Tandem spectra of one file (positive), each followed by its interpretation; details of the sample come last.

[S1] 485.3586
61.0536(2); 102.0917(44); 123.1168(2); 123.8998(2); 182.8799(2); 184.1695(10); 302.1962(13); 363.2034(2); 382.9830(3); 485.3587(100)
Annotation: [M+H]+ of C26H48N2O6, probably CC1(C)CC(OC(=O)CCC(=O)OC2CC(C)(C)N(CCO)C(C)(C)C2)CC(C)(C)N1CCO. Retention time: 3.0 min.
Possible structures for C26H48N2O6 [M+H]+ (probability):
- CC1(C)CC(OC(=O)CCC(=O)OC2CC(C)(C)N(CCO)C(C)(C)C2)CC(C)(C)N1CCO, p=0.70
- CCON1C(C)(C)CC(OC(=O)CCC(=O)OC2CC(C)(C)N(OCC)C(C)(C)C2)CC1(C)C, p=0.04
- something else, p=0.26
Peak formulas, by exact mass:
- 102.0917 C5H12NO+
- 123.1168 C9H15+
- 184.1695 C11H22NO+
- 485.3587 C26H49N2O6+ (precursor)

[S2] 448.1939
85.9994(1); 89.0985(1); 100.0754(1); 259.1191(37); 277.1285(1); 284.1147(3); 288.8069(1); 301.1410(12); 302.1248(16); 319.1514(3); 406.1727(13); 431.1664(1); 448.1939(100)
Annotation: Tentatively NC1=NC2NCC(CNc3ccc(C(=O)NC(CCC(=O)O)C(=O)O)cc3)NC2C(=O)N1 (C19H25N7O6, [M+H]+). Likely class: Carboxylic acids and derivatives. Retention time: 3.2 min.
Possible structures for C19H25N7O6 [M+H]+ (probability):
- NC1=NC2NCC(CNc3ccc(C(=O)NC(CCC(=O)O)C(=O)O)cc3)NC2C(=O)N1, p=0.59
- something else, p=0.41
Peak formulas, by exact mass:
- 406.1727 C18H24N5O6+
- 448.1939 C19H26N7O6+ (precursor)

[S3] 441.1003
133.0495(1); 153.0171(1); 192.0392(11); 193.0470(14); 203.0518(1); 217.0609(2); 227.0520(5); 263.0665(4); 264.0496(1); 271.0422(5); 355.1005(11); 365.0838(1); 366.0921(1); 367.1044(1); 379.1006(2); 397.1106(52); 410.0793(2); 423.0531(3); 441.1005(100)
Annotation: C17H22NaO12+; most likely C17H22O12 as [M+Na]+. No structure assigned. Retention time: 3.4 min.

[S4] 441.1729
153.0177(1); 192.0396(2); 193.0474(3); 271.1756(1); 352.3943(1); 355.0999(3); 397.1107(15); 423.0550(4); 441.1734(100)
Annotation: No confident formula. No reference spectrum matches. Retention time: 3.3 min.

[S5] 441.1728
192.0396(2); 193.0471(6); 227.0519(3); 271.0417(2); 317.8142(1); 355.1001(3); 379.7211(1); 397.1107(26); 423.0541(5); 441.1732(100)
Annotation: No confident formula. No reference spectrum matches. Retention time: 3.3 min.

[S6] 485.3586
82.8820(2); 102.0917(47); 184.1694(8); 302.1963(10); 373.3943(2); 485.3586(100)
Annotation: [M+H]+ of C26H48N2O6, probably CC1(C)CC(OC(=O)CCC(=O)OC2CC(C)(C)N(CCO)C(C)(C)C2)CC(C)(C)N1CCO. Likely class: Piperidines. Retention time: 3.0 min.
Possible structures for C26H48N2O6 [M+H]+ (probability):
- CC1(C)CC(OC(=O)CCC(=O)OC2CC(C)(C)N(CCO)C(C)(C)C2)CC(C)(C)N1CCO, p=0.71
- CCON1C(C)(C)CC(OC(=O)CCC(=O)OC2CC(C)(C)N(OCC)C(C)(C)C2)CC1(C)C, p=0.04
- something else, p=0.25
Peak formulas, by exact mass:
- 102.0917 C5H12NO+
- 184.1694 C11H22NO+
- 485.3586 C26H49N2O6+ (precursor)

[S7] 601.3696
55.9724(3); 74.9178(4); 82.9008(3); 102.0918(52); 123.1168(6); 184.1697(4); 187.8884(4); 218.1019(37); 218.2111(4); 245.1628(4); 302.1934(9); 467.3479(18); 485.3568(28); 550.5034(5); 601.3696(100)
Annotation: Low-mass fragments fit 123.1168 C9H15+, 102.0918 C5H12NO+. No confident formula. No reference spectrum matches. Retention time: 3.1 min.

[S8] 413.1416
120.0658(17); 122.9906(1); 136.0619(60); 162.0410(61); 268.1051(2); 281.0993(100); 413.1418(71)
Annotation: Tentatively N6-Threonylcarbamoyladenosine, CC(O)C(NC(=O)Nc1ncnc2c1ncn2C1OC(CO)C(O)C1O)C(=O)O (C15H20N6O8, [M+H]+). Retention time: 3.3 min.
Possible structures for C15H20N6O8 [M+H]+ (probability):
- N6-Threonylcarbamoyladenosine, CC(O)C(NC(=O)Nc1ncnc2c1ncn2C1OC(CO)C(O)C1O)C(=O)O, p=0.68
- something else, p=0.32
Peak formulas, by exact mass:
- 120.0658 C4H10NO3+
- 281.0993 C9H17N2O8+
- 413.1418 C15H21N6O8+ (precursor)

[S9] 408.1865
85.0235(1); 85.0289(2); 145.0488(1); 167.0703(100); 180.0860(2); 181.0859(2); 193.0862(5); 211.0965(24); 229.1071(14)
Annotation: Tentatively COc1cc(CC(O)CO)cc(OC)c1OC1OC(CO)C(O)C(O)C1O or a related isomer (C17H26O10, [M+NH4]+). Retention time: 2.6 min.
Possible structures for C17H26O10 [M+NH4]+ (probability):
- COc1cc(CC(O)CO)cc(OC)c1OC1OC(CO)C(O)C(O)C1O, p=0.42
- Todatriol glucoside, COc1cc(CC(O)COC2OC(CO)C(O)C(O)C2O)cc(O)c1OC, p=0.10
- COc1cc(CC(O)COC2OC(CO)C(O)C(O)C2O)cc(OC)c1O, p=0.06
- something else, p=0.42
Peak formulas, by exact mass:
- 167.0703 C9H11O3+
- 193.0862 C11H13O3+
- 211.0965 C11H15O4+
- 229.1071 C11H17O5+

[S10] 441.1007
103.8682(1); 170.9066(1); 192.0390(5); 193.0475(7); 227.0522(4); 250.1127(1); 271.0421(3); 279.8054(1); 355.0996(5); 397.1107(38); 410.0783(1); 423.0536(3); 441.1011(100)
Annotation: Composition C17H22NaO12+; not identified further. This ion alone may not settle the call. Retention time: 3.3 min.

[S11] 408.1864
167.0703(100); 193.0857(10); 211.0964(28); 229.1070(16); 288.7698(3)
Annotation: Tentatively COc1cc(CC(O)CO)cc(OC)c1OC1OC(CO)C(O)C(O)C1O or a related isomer (C17H26O10, [M+NH4]+). Retention time: 2.6 min.
Possible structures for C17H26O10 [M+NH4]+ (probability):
- COc1cc(CC(O)CO)cc(OC)c1OC1OC(CO)C(O)C(O)C1O, p=0.42
- Todatriol glucoside, COc1cc(CC(O)COC2OC(CO)C(O)C(O)C2O)cc(O)c1OC, p=0.10
- COc1cc(CC(O)COC2OC(CO)C(O)C(O)C2O)cc(OC)c1O, p=0.06
- something else, p=0.42
Peak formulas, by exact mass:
- 167.0703 C9H11O3+
- 193.0857 C11H13O3+
- 211.0964 C11H15O4+
- 229.1070 C11H17O5+

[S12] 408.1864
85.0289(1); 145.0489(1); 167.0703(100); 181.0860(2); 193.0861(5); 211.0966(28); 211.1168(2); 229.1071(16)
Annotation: Tentatively COc1cc(CC(O)CO)cc(OC)c1OC1OC(CO)C(O)C(O)C1O or a related isomer (C17H26O10, [M+NH4]+). Retention time: 3.3 min.
Possible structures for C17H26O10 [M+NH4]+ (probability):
- COc1cc(CC(O)CO)cc(OC)c1OC1OC(CO)C(O)C(O)C1O, p=0.33
- Todatriol glucoside, COc1cc(CC(O)COC2OC(CO)C(O)C(O)C2O)cc(O)c1OC, p=0.10
- COc1cc(CC(O)COC2OC(CO)C(O)C(O)C2O)cc(OC)c1O, p=0.06
- something else, p=0.51
Peak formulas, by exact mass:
- 167.0703 C9H11O3+
- 193.0861 C11H13O3+
- 211.0966 C11H15O4+
- 229.1071 C11H17O5+

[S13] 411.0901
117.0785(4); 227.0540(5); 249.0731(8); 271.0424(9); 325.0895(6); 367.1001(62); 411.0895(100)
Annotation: C16H20NaO11+; most likely C16H20O11 as [M+Na]+. No structure assigned. Retention time: 2.9 min.

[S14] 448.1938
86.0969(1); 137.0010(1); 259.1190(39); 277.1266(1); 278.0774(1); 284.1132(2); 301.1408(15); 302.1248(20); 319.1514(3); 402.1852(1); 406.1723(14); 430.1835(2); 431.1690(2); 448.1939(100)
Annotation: Tentatively NC1=NC2NCC(CNc3ccc(C(=O)NC(CCC(=O)O)C(=O)O)cc3)NC2C(=O)N1 (C19H25N7O6, [M+H]+). Likely class: Carboxylic acids and derivatives. Retention time: 3.2 min.
Possible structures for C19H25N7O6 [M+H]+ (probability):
- NC1=NC2NCC(CNc3ccc(C(=O)NC(CCC(=O)O)C(=O)O)cc3)NC2C(=O)N1, p=0.58
- something else, p=0.42
Peak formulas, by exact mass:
- 284.1132 C13H18NO6+
- 301.1408 C13H21N2O6+
- 448.1939 C19H26N7O6+ (precursor)

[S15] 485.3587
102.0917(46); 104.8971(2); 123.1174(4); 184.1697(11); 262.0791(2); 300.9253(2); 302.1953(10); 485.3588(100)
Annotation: [M+H]+ of C26H48N2O6, probably CC1(C)CC(OC(=O)CCC(=O)OC2CC(C)(C)N(CCO)C(C)(C)C2)CC(C)(C)N1CCO. Likely class: Piperidines. Retention time: 3.0 min.
Possible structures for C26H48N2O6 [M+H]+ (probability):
- CC1(C)CC(OC(=O)CCC(=O)OC2CC(C)(C)N(CCO)C(C)(C)C2)CC(C)(C)N1CCO, p=0.71
- CCON1C(C)(C)CC(OC(=O)CCC(=O)OC2CC(C)(C)N(OCC)C(C)(C)C2)CC1(C)C, p=0.04
- something else, p=0.25
Peak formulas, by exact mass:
- 102.0917 C5H12NO+
- 123.1174 C9H15+
- 184.1697 C11H22NO+
- 485.3588 C26H49N2O6+ (precursor)

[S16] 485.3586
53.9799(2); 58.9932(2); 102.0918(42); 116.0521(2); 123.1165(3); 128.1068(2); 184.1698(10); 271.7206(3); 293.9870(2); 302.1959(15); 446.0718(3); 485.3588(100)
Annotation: [M+H]+ of C26H48N2O6, probably CC1(C)CC(OC(=O)CCC(=O)OC2CC(C)(C)N(CCO)C(C)(C)C2)CC(C)(C)N1CCO. Retention time: 3.0 min.
Possible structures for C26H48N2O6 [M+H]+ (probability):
- CC1(C)CC(OC(=O)CCC(=O)OC2CC(C)(C)N(CCO)C(C)(C)C2)CC(C)(C)N1CCO, p=0.70
- CCON1C(C)(C)CC(OC(=O)CCC(=O)OC2CC(C)(C)N(OCC)C(C)(C)C2)CC1(C)C, p=0.04
- something else, p=0.26
Peak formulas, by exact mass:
- 102.0918 C5H12NO+
- 123.1165 C9H15+
- 128.1068 C7H14NO+
- 184.1698 C11H22NO+
- 485.3588 C26H49N2O6+ (precursor)

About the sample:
Species: Cercis canadensis
MS platform: Orbitrap Fusion
Setting: botanical garden, adult live plants
Study: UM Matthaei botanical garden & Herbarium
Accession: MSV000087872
